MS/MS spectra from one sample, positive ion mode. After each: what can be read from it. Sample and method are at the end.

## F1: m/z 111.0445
111.0445 (100) [C6H7O2+ precursor], 55.0552 (30) [C4H7+ loss of C2O2], 83.0499 (21) [C5H7O+ loss of CO], 88.0049 (15), 97.0102 (7), 65.0394 (3) [C5H5+ loss of CH2O2], 55.0187 (1) [C3H3O+ loss of C3H4O], 53.0394 (1) [C4H5+ loss of C2H2O2], 87.0047 (1), 93.0340 (1)
What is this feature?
Ion C6H7O2+, likely [M+H]+ of C6H6O2; structure open. Collision energy 27.5.
Ranked candidates for C6H6O2 [M+H]+: 5-Methylfurfural, Cc1ccc(C=O)o1, p=0.27 | Hydroquinone, Oc1ccc(O)cc1, p=0.07 | 2H-pyran-4-carbaldehyde, O=CC1=CCOC=C1, p=0.03 | something else, p=0.63

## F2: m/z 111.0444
111.0445 (100) [C6H7O2+ precursor], 55.0552 (31) [C4H7+ loss of C2O2], 88.0049 (26), 83.0499 (22) [C5H7O+ loss of CO], 97.0101 (12), 65.0394 (3) [C5H5+ loss of CH2O2], 53.0394 (2) [C4H5+ loss of C2H2O2], 87.0046 (2), 55.0187 (1) [C3H3O+ loss of C3H4O], 69.0706 (1), 89.0024 (1), 106.0149 (1)
Identity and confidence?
Ion C6H7O2+, likely [M+H]+ of C6H6O2; structure open. Collision energy 27.5.
Ranked candidates for C6H6O2 [M+H]+: 5-Methylfurfural, Cc1ccc(C=O)o1, p=0.27 | Hydroquinone, Oc1ccc(O)cc1, p=0.07 | 2H-pyran-4-carbaldehyde, O=CC1=CCOC=C1, p=0.03 | something else, p=0.63

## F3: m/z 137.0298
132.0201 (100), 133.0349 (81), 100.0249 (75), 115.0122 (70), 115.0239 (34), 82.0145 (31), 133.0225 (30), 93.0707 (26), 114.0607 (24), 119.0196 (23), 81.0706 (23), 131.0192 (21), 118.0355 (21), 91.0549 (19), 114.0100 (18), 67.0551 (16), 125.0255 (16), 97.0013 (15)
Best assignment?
Neutral losses: H2O to 119.0196. Small ions: 91.0549 C7H7+. Possible markers: 91.0549 (benzyl or tropylium). Collision energy 27.5.

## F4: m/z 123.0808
95.0498 (100) [C6H7O+ loss of C2H4], 95.0862 (87) [C7H11+ loss of CO], 81.0706 (83) [C6H9+ loss of C2H2O], 123.0807 (73) [C8H11O+ precursor], 67.0551 (72) [C5H7+ loss of C3H4O], 80.0502 (43), 100.0249 (29), 79.0551 (22) [C6H7+ loss of C2H4O], 55.0552 (15) [C4H7+ loss of C4H4O], 53.0395 (15) [C4H5+ loss of C4H6O], 96.0449 (14), 93.0706 (13) [C7H9+ loss of CH2O], 118.0353 (12), 82.0144 (8), 105.0706 (8) [C8H9+ loss of H2O], 105.0453 (7), 57.0706 (5) [C4H9+ loss of C4H2O], 78.0346 (5)
Best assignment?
Ion C8H11O+, likely [M+H]+ of C8H10O; structure open. Collision energy 27.5.

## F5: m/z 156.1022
98.0970 (100) [C6H12N+ loss of C2H2O2], 124.0760 (43) [C7H10NO+ loss of CH4O], 85.0655 (27) [C5H9O+ loss of C3H5NO], 156.1022 (22) [C8H14NO2+ precursor], 150.9690 (21), 132.9585 (20), 106.0657 (13) [C7H8N+ loss of CH6O2], 70.9587 (13), 72.9380 (10), 111.9849 (7), 55.0552 (6) [C4H7+], 86.0608 (6) [C4H8NO+ loss of C4H6O], 79.0550 (5) [C6H7+ loss of C2H7NO2], 71.0500 (4) [C4H7O+ loss of C4H7NO], 70.0659 (4), 96.0814 (4)
What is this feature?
Ion C8H14NO2+, likely [M+H]+ of C8H13NO2; structure open. Collision energy 27.5.

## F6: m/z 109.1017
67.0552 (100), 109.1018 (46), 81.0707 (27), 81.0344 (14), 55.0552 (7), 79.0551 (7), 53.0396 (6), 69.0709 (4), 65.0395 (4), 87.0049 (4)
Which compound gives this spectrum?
Neutral losses: C2H4 to 81.0707, C3H6 to 67.0552. Collision energy 27.5.

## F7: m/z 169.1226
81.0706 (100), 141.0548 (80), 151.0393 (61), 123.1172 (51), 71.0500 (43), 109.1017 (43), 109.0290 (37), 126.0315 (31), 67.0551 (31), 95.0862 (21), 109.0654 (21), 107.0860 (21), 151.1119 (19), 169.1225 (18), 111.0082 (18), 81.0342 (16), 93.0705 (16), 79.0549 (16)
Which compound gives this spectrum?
Neutral losses: H2O to 151.1119, CH2O2 to 123.1172, C2H4O2 to 109.1017. Small ions: 151.1119 C10H15O+, 123.1172 C9H15+, 109.1017 C8H13+, 109.0654 C7H9O+, 107.0860 C8H11+, 95.0862 C7H11+, 93.0705 C7H9+, 81.0706 C6H9+, 81.0342 C5H5O+, 79.0549 C6H7+. Collision energy 27.5.

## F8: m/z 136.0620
136.0620 (100) [C5H6N5+ precursor], 119.0356 (9) [C5H3N4+ loss of NH3], 94.0406 (2) [C4H4N3+ loss of CH2N2]
Annotation?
The ion is C5H6N5+. Collision energy 27.5.

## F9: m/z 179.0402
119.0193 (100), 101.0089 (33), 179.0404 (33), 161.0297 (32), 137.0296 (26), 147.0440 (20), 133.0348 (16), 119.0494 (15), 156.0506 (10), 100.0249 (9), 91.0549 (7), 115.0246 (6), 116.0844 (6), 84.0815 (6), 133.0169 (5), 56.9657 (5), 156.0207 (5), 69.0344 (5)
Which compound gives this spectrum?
Neutral losses: H2O to 161.0297, C2H2O to 137.0296, CH2O2 to 133.0348, C2H4O2 to 119.0193. Collision energy 27.5.

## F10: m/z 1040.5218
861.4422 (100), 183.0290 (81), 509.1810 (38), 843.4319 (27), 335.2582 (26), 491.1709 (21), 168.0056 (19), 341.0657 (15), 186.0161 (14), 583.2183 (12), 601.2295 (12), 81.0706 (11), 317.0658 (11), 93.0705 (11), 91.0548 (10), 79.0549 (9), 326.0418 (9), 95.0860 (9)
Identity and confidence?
Small ions: 95.0860 C7H11+, 93.0705 C7H9+, 91.0548 C7H7+, 81.0706 C6H9+, 79.0549 C6H7+. Collision energy 27.5.

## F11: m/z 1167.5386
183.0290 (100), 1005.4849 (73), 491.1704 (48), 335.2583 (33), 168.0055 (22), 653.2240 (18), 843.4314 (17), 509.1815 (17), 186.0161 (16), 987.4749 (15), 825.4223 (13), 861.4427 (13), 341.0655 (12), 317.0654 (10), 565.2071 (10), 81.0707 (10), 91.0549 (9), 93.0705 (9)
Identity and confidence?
Neutral losses: C6H10O5 to 1005.4849, C6H12O6 to 987.4749, C12H20O10 to 843.4314. Small ions: 93.0705 C7H9+, 91.0549 C7H7+, 81.0707 C6H9+. Collision energy 27.5.

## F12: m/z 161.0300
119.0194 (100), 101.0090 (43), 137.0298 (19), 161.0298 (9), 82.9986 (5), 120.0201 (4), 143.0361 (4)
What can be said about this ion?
Reads as magnesium adduct ion (MgC4H9O5+). Collision energy 27.5.

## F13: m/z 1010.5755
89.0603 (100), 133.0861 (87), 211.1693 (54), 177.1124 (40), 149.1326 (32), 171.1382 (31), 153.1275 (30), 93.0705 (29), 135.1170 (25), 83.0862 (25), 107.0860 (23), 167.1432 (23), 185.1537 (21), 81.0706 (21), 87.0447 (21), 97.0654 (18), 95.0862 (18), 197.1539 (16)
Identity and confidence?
Small ions: 171.1382 C10H19O2+, 167.1432 C11H19O+, 153.1275 C10H17O+, 149.1326 C11H17+, 135.1170 C10H15+, 133.0861 C6H13O3+, 107.0860 C8H11+, 97.0654 C6H9O+, 95.0862 C7H11+, 93.0705 C7H9+, 89.0603 C4H9O2+, 87.0447 C4H7O2+, 83.0862 C6H11+, 81.0706 C6H9+. Possible markers: 133.0861 (polyethylene glycol unit), 89.0603 (polyethylene glycol unit). Collision energy 27.5.

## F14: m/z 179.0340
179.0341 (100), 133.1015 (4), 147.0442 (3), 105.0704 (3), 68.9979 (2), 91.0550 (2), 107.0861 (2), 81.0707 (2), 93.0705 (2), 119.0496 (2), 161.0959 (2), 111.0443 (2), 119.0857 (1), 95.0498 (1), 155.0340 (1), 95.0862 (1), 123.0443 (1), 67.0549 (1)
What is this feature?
Ion C9H7O4+, likely [M+H]+ of C9H6O4; structure open. Collision energy 27.5.

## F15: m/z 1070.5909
85.0291 (100) [C4H5O2+], 407.3672 (94) [C30H47+], 95.0861 (55) [C7H11+], 551.4097 (50), 129.0549 (43) [C6H9O3+], 141.0183 (31) [C6H5O4+], 81.0706 (30) [C6H9+], 109.1016 (28) [C8H13+], 147.0653 (26) [C6H11O4+], 203.1796 (26) [C15H23+], 163.0602 (25) [C6H11O5+], 121.1015 (25) [C9H13+], 107.0860 (23) [C8H11+], 83.0498 (23) [C5H7O+], 111.0444 (23) [C6H7O2+], 191.1795 (21) [C14H23+], 119.0858 (20) [C9H11+], 133.1013 (18) [C10H13+]
Identity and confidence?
Ion C54H88NO20+, likely [M+NH4]+ of C54H84O20; structure open. Likely class: Prenol lipids. Collision energy 27.5.

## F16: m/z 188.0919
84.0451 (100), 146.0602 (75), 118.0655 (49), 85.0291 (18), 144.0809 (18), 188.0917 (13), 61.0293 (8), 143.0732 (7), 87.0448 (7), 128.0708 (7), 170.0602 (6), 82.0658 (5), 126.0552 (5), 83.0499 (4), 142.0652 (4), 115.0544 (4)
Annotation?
The ion is C8H14NO4+. Collision energy 27.5.

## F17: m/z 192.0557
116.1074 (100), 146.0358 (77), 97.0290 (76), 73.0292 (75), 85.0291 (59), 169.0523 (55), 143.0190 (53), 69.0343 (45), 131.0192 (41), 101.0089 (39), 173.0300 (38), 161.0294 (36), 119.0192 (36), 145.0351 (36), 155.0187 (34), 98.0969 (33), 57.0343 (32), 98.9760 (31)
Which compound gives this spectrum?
Small ions: 97.0290 C5H5O2+, 85.0291 C4H5O2+, 73.0292 C3H5O2+. Collision energy 27.5.

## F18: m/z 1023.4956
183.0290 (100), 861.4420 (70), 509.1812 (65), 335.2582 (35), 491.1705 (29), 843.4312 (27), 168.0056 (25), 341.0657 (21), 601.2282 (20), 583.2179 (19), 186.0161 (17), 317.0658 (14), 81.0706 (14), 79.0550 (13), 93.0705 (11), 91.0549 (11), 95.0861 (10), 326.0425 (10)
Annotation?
Neutral losses: C6H10O5 to 861.4420, C6H12O6 to 843.4312. Small ions: 95.0861 C7H11+, 93.0705 C7H9+, 91.0549 C7H7+, 81.0706 C6H9+, 79.0550 C6H7+. Collision energy 27.5.
